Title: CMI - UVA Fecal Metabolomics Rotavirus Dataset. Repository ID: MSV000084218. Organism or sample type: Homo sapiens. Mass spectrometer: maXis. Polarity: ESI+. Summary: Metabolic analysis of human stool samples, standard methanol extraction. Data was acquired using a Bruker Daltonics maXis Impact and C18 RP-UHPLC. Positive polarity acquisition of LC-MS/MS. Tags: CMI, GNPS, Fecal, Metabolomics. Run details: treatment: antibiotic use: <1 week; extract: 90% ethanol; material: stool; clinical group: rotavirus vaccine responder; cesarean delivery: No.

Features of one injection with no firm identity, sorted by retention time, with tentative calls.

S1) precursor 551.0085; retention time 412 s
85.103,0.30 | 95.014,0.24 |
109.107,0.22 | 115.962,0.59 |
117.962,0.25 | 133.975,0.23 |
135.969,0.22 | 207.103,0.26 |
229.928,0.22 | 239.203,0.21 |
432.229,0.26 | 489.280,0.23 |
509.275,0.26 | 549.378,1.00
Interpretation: Small ions: 95.014 C5H3O2+, 85.103 C6H13+.

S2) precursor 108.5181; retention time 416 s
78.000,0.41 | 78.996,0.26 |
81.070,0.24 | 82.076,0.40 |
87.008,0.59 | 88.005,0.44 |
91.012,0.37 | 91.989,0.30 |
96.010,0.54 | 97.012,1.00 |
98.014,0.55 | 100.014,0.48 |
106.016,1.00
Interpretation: No annotation.

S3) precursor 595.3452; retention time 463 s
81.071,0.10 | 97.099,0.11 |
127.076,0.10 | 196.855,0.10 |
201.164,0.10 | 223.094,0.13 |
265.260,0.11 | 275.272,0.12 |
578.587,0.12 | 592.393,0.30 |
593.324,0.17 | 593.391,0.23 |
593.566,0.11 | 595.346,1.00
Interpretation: Small ions: 81.071 C6H9+.

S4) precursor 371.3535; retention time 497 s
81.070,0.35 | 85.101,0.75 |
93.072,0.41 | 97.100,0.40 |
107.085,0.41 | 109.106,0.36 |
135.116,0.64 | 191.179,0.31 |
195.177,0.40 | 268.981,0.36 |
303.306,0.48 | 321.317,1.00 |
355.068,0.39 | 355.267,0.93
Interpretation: Tentative composition C23H47O3+.

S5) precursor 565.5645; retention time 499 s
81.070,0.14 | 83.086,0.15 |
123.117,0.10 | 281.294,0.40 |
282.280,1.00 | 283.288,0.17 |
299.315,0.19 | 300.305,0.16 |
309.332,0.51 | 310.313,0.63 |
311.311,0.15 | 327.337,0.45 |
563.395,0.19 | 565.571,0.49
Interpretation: [M+H]+ of C36H72N2O2; a weak lead is N-[2-(hexadecanoylamino)ethyl]octadecanamide, CCCCCCCCCCCCCCCCCC(=O)NCCNC(=O)CCCCCCCCCCCCCCC or something close to it. A better scan would help confirm this. Confidence 0.69.
Peak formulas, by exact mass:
- 81.070 = C6H9+
- 83.086 = C6H11+
- 123.117 = C9H15+
- 282.280 = C18H36NO+
- 310.313 = C20H40NO+
- 327.337 = C20H43N2O+
- 565.571 = precursor
Possible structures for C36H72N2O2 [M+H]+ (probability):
- N-[2-(hexadecanoylamino)ethyl]octadecanamide, CCCCCCCCCCCCCCCCCC(=O)NCCNC(=O)CCCCCCCCCCCCCCC, p=69%
- not listed, p=31%

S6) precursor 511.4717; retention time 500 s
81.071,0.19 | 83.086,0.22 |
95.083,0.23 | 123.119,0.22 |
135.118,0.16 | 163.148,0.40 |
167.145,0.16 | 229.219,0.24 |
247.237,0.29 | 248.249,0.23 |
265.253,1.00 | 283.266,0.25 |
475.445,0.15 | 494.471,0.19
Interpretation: Tentative composition C32H63O4+. A better scan would help confirm this. Confidence 0.81.
Peak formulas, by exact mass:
- 81.071 = C6H9+
- 83.086 = C6H11+
- 123.119 = C9H15+
- 135.118 = C10H15+
- 163.148 = C12H19+
- 167.145 = C11H19O+
- 265.253 = C18H33O+
- 283.266 = C18H35O2+

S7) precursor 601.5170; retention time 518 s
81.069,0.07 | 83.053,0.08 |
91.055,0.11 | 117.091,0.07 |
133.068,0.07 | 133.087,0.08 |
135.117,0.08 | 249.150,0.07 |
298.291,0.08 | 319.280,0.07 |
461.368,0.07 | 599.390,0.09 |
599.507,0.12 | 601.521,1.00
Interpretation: Tentative composition C37H70NaO4+. Another ion of the same compound would help confirm this.

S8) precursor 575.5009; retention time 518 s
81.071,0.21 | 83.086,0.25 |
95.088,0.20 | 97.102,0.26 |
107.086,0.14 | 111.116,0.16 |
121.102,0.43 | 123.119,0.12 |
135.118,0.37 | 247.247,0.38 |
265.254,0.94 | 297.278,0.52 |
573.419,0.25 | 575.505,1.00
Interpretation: Small ions: 135.118 C10H15+, 121.102 C9H13+, 107.086 C8H11+, 97.102 C7H13+, 83.086 C6H11+, 81.071 C6H9+.

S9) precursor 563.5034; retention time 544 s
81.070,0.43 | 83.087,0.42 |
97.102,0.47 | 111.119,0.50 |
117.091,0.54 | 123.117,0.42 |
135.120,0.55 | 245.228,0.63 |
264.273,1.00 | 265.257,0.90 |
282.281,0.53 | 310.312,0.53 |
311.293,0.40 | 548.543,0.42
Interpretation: Tentative composition C36H67O4+. Some main peaks are unassigned, so the spectrum may be mixed.
